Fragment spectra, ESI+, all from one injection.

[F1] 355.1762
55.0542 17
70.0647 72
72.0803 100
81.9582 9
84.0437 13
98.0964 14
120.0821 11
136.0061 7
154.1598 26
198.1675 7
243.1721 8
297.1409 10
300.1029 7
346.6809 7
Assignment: C19H23N4O3+; most likely C19H22N4O3 as [M+H]+. No structure assigned. RT = 9.6 min.
Peak assignments: 98.0964 = C6H12N+ | 84.0437 = C4H6NO+ | 72.0803 = C4H10N+ | 70.0647 = C4H8N+ | 55.0542 = C4H7+

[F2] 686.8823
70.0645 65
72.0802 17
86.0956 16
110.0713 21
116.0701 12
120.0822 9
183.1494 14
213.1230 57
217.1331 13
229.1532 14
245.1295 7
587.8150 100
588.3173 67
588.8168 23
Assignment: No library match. No confident formula. Small ions: 116.0701 C5H10NO2+, 86.0956 C5H12N+, 72.0802 C4H10N+, 70.0645 C4H8N+. RT = 9.7 min

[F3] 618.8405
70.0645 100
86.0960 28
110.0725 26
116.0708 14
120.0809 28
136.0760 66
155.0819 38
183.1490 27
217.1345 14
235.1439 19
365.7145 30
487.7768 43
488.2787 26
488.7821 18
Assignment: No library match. No confident formula. Small ions: 136.0760 C8H10NO+, 120.0809 C8H10N+, 116.0708 C5H10NO2+, 86.0960 C5H12N+, 70.0645 C4H8N+. RT = 9.7 min

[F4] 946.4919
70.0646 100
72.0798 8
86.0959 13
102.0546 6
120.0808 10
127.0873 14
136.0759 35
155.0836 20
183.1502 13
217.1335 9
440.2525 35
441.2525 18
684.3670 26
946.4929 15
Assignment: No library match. No confident formula. Small ions: 127.0873 C6H11N2O+, 120.0808 C8H10N+, 102.0546 C4H8NO2+, 86.0959 C5H12N+, 70.0646 C4H8N+. RT = 9.7 min

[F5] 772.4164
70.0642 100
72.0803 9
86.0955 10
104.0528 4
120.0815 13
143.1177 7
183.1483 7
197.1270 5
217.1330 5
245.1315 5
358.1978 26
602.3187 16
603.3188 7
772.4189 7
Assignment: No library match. No confident formula. Small ions: 120.0815 C8H10N+, 72.0803 C4H10N+. RT = 9.8 min

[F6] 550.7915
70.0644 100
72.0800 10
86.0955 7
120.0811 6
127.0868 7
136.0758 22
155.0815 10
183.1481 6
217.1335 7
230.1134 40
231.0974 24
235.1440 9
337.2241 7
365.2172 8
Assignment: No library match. No confident formula. Small ions: 120.0811 C8H10N+, 72.0800 C4H10N+, 70.0644 C4H8N+. RT = 9.8 min

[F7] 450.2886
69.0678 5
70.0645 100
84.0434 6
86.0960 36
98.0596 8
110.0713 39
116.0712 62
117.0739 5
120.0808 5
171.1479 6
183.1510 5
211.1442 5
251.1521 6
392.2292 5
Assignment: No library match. No confident formula. Small ions: 120.0808 C8H10N+, 116.0712 C5H10NO2+, 110.0713 C5H8N3+, 86.0960 C5H12N+, 70.0645 C4H8N+. RT = 9.8 min

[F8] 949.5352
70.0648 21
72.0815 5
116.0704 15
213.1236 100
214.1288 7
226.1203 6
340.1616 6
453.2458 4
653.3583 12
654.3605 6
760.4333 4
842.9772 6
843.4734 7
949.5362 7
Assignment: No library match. No confident formula. Small ions: 116.0704 C5H10NO2+, 70.0648 C4H8N+. RT = 9.9 min

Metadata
Organism or sample type: Pseudomonas aeruginosa
Acquired on: timsTOF Pro
Strain: isolate MHH17767
Medium: LB medium
Method: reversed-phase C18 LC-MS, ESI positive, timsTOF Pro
Extract: methanol
Time: grown to OD600 about 2
Material: bacterial cell pellet
Data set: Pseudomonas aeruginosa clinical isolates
